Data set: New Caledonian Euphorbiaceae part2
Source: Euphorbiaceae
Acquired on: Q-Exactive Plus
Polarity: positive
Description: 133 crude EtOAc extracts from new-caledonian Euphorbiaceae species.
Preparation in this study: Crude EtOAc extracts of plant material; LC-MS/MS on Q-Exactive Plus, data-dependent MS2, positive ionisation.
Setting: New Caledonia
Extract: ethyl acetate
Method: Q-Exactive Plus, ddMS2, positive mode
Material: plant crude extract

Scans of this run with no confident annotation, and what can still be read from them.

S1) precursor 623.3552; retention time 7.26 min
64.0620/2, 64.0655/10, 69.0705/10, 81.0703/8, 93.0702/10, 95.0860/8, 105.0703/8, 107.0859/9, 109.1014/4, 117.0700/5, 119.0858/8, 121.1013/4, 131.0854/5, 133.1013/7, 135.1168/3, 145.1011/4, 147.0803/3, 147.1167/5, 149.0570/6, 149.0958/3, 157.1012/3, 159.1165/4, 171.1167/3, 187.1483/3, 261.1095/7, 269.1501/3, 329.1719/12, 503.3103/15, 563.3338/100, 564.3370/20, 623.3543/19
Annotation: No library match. No formula scored well. Small ions: 119.0858 C9H11+, 117.0700 C9H9+, 107.0859 C8H11+, 105.0703 C8H9+, 95.0860 C7H11+, 93.0702 C7H9+, 81.0703 C6H9+, 69.0705 C5H9+.

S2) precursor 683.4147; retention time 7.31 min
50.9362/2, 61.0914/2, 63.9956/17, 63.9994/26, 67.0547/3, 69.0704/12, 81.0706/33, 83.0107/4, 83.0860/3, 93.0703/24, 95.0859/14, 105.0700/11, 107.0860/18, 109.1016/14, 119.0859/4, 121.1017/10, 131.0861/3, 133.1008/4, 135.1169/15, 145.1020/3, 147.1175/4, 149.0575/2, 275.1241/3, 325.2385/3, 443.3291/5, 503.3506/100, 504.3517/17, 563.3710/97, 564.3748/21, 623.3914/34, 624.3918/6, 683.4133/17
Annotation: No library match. No formula scored well. Small ions: 109.1016 C8H13+, 107.0860 C8H11+, 105.0700 C8H9+, 95.0859 C7H11+, 93.0703 C7H9+, 81.0706 C6H9+, 69.0704 C5H9+.

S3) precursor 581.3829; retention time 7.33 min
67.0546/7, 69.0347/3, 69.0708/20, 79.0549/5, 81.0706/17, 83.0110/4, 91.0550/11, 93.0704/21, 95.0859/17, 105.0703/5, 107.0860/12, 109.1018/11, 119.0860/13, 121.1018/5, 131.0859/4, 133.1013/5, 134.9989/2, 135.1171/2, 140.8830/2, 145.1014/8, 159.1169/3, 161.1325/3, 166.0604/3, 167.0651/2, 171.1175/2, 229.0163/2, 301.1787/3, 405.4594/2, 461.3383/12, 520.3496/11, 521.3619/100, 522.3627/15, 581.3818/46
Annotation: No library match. No formula scored well. Small ions: 119.0860 C9H11+, 109.1018 C8H13+, 107.0860 C8H11+, 105.0703 C8H9+, 95.0859 C7H11+, 93.0704 C7H9+, 91.0550 C7H7+, 81.0706 C6H9+, 69.0708 C5H9+, 67.0546 C5H7+.

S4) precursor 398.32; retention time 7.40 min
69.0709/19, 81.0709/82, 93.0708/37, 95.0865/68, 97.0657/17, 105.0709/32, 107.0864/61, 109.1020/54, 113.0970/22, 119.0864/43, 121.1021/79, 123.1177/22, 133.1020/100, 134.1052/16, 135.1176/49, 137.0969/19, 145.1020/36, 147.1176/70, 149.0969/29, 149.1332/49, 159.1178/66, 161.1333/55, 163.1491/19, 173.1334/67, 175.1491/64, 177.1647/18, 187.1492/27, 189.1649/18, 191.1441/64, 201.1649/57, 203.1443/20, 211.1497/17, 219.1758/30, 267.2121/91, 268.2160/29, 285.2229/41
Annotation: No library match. No formula scored well. Small ions: 173.1334 C13H17+, 163.1491 C12H19+, 161.1333 C12H17+, 159.1178 C12H15+, 149.1332 C11H17+, 149.0969 C10H13O+, 137.0969 C9H13O+, 119.0864 C9H11+, 113.0970 C7H13O+, 109.1020 C8H13+, 107.0864 C8H11+, 105.0709 C8H9+, 97.0657 C6H9O+, 95.0865 C7H11+, 93.0708 C7H9+, 81.0709 C6H9+.

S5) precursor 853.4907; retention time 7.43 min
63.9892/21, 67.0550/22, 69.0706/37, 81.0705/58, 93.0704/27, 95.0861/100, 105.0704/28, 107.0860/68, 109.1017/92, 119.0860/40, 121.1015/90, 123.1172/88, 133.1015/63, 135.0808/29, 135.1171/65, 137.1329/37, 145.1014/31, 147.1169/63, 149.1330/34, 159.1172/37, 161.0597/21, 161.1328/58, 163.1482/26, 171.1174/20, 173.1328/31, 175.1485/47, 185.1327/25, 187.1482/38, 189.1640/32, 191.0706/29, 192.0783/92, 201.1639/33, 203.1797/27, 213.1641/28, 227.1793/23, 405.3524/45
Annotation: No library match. No formula scored well. Small ions: 173.1328 C13H17+, 171.1174 C13H15+, 163.1482 C12H19+, 161.1328 C12H17+, 159.1172 C12H15+, 149.1330 C11H17+, 137.1329 C10H17+, 135.0808 C9H11O+, 119.0860 C9H11+, 109.1017 C8H13+, 107.0860 C8H11+, 105.0704 C8H9+, 95.0861 C7H11+, 93.0704 C7H9+, 81.0705 C6H9+, 69.0706 C5H9+, 67.0550 C5H7+.

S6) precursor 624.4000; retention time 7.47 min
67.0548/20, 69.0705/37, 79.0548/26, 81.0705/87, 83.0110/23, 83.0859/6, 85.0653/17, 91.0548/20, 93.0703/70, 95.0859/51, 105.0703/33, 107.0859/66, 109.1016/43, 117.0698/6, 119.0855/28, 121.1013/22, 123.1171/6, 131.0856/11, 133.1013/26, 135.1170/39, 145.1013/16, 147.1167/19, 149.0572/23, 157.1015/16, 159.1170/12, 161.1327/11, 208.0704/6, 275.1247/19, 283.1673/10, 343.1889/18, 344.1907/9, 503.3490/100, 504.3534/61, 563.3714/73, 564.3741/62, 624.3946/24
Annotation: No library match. No formula scored well. Small ions: 161.1327 C12H17+, 159.1170 C12H15+, 157.1015 C12H13+, 131.0856 C10H11+, 119.0855 C9H11+, 117.0698 C9H9+, 109.1016 C8H13+, 107.0859 C8H11+, 105.0703 C8H9+, 95.0859 C7H11+, 93.0703 C7H9+, 91.0548 C7H7+, 85.0653 C5H9O+, 83.0859 C6H11+, 81.0705 C6H9+, 79.0548 C6H7+, 69.0705 C5H9+, 67.0548 C5H7+. Often a marker: 91.0548 (benzyl or tropylium); isomers are possible.

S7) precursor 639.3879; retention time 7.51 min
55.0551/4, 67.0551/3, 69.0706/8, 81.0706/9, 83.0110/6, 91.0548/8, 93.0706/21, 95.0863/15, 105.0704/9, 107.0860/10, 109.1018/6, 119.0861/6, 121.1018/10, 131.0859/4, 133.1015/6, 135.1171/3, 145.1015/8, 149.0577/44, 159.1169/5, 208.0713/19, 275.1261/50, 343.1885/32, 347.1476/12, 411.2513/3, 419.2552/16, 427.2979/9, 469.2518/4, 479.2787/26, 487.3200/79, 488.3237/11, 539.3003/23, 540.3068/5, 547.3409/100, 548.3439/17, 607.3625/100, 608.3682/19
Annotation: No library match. No formula scored well. Small ions: 119.0861 C9H11+, 109.1018 C8H13+, 107.0860 C8H11+, 105.0704 C8H9+, 95.0863 C7H11+, 93.0706 C7H9+, 91.0548 C7H7+, 81.0706 C6H9+, 69.0706 C5H9+.

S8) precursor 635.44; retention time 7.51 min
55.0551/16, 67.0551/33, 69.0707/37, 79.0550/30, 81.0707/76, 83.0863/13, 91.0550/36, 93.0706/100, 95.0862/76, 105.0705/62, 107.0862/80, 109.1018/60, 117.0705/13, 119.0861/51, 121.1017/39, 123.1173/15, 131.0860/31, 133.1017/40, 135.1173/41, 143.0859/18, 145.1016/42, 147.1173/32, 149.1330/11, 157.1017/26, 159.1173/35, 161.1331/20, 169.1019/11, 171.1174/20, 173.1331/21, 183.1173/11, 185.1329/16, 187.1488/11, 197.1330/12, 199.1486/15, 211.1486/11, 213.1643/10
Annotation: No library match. No formula scored well. Small ions: 173.1331 C13H17+, 171.1174 C13H15+, 169.1019 C13H13+, 161.1331 C12H17+, 159.1173 C12H15+, 157.1017 C12H13+, 149.1330 C11H17+, 143.0859 C11H11+, 131.0860 C10H11+, 119.0861 C9H11+, 117.0705 C9H9+, 109.1018 C8H13+, 107.0862 C8H11+, 105.0705 C8H9+, 95.0862 C7H11+, 93.0706 C7H9+, 91.0550 C7H7+, 83.0863 C6H11+, 81.0707 C6H9+, 79.0550 C6H7+, 69.0707 C5H9+, 67.0551 C5H7+, 55.0551 C4H7+. Often a marker: 91.0550 (benzyl or tropylium); isomers are possible.

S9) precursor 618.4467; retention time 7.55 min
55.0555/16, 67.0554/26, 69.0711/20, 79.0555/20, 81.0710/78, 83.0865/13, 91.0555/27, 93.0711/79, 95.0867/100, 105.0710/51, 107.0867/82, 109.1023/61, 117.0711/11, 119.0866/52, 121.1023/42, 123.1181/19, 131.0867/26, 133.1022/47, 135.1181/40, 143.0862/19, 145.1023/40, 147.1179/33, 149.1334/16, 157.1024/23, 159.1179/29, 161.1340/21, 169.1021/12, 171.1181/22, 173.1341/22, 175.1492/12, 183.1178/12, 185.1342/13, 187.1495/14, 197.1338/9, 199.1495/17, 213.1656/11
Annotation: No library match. No formula scored well. Small ions: 169.1021 C13H13+, 159.1179 C12H15+, 149.1334 C11H17+, 143.0862 C11H11+.

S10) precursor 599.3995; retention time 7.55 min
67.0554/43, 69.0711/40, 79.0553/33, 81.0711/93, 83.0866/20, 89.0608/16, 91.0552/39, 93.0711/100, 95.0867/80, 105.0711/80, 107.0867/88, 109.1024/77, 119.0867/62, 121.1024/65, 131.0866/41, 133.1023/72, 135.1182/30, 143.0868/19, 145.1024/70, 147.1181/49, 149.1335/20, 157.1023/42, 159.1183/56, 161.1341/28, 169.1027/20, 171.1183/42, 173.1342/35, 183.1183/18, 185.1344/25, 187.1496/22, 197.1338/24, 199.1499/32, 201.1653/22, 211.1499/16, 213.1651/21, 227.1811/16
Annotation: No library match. No formula scored well. Small ions: 157.1023 C12H13+, 149.1335 C11H17+, 131.0866 C10H11+, 91.0552 C7H7+. Often a marker: 91.0552 (benzyl or tropylium); isomers are possible.

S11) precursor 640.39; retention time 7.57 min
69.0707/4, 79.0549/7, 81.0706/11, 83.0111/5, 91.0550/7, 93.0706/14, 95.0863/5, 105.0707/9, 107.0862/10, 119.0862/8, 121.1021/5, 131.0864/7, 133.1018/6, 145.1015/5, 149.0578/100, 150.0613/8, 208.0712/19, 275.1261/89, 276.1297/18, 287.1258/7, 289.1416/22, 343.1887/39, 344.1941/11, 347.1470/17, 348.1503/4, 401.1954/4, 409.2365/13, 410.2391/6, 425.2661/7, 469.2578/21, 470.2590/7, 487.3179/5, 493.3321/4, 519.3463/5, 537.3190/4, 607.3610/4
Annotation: C36H56NaO8+; most likely C36H56O8 as [M+Na]+. No structure assigned. What was isolated is the M+1 isotope of that ion. Estimated probability 0.87.

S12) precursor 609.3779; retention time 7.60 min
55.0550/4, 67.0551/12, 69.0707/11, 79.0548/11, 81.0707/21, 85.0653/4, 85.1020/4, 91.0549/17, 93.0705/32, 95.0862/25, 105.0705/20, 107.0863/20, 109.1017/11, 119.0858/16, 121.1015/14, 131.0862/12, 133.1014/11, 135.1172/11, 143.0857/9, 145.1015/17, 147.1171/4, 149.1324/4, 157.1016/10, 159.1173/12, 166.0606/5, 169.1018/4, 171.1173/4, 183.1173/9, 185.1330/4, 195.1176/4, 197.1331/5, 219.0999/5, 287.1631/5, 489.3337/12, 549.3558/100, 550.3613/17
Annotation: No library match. No formula scored well. Small ions: 159.1173 C12H15+, 157.1016 C12H13+, 143.0857 C11H11+, 131.0862 C10H11+, 119.0858 C9H11+, 109.1017 C8H13+, 107.0863 C8H11+, 105.0705 C8H9+, 95.0862 C7H11+, 93.0705 C7H9+, 91.0549 C7H7+, 81.0707 C6H9+, 79.0548 C6H7+, 69.0707 C5H9+, 67.0551 C5H7+. Often a marker: 91.0549 (benzyl or tropylium); isomers are possible.

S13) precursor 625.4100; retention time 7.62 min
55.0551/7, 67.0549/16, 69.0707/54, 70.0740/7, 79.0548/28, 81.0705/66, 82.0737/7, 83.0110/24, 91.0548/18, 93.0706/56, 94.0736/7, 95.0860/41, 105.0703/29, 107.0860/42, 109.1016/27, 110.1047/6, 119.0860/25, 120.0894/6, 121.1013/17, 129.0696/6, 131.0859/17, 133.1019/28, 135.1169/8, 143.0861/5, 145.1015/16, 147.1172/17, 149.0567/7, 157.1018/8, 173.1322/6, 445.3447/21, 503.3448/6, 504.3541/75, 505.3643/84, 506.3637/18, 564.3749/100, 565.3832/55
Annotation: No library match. No formula scored well. Small ions: 173.1322 C13H17+, 157.1018 C12H13+, 143.0861 C11H11+, 131.0859 C10H11+, 129.0696 C10H9+, 119.0860 C9H11+, 109.1016 C8H13+, 107.0860 C8H11+, 105.0703 C8H9+, 95.0860 C7H11+, 93.0706 C7H9+, 91.0548 C7H7+, 81.0705 C6H9+, 79.0548 C6H7+, 69.0707 C5H9+, 67.0549 C5H7+, 55.0551 C4H7+. Often a marker: 91.0548 (benzyl or tropylium); isomers are possible.

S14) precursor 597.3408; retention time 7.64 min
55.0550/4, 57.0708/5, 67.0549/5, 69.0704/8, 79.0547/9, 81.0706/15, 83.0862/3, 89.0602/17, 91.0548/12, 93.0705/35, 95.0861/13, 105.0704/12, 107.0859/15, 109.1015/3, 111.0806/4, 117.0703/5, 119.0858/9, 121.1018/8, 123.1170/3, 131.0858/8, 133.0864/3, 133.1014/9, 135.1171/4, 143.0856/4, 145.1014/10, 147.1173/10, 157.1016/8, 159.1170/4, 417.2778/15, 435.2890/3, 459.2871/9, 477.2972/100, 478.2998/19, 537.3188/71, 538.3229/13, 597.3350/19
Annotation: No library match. No formula scored well. Small ions: 157.1016 C12H13+, 131.0858 C10H11+, 119.0858 C9H11+, 107.0859 C8H11+, 105.0704 C8H9+, 95.0861 C7H11+, 93.0705 C7H9+, 91.0548 C7H7+, 89.0602 C4H9O2+, 81.0706 C6H9+, 79.0547 C6H7+, 69.0704 C5H9+. Often a marker: 89.0602 (polyethylene glycol unit); isomers are possible.

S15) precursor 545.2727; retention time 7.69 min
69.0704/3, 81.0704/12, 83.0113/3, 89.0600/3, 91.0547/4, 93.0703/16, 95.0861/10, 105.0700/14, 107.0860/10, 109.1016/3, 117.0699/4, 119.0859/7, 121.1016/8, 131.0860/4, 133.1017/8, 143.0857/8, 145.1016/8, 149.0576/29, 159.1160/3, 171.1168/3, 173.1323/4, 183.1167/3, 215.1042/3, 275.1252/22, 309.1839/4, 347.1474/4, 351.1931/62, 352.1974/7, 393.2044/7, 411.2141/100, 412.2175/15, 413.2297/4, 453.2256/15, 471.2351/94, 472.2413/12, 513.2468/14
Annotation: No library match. No formula scored well. Small ions: 143.0857 C11H11+, 119.0859 C9H11+, 107.0860 C8H11+, 105.0700 C8H9+, 95.0861 C7H11+, 93.0703 C7H9+, 81.0704 C6H9+.

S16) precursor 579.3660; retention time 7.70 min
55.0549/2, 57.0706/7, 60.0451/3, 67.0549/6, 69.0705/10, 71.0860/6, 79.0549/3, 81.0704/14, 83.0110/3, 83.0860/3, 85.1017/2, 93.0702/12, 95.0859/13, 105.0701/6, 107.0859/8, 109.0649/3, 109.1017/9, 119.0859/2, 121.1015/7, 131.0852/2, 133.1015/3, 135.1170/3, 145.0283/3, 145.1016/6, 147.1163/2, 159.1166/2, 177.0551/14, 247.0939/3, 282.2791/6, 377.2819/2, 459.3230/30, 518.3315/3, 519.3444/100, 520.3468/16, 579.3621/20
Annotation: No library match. No formula scored well. Small ions: 109.1017 C8H13+, 107.0859 C8H11+, 105.0701 C8H9+, 95.0859 C7H11+, 93.0702 C7H9+, 81.0704 C6H9+, 71.0860 C5H11+, 69.0705 C5H9+, 67.0549 C5H7+, 57.0706 C4H9+.
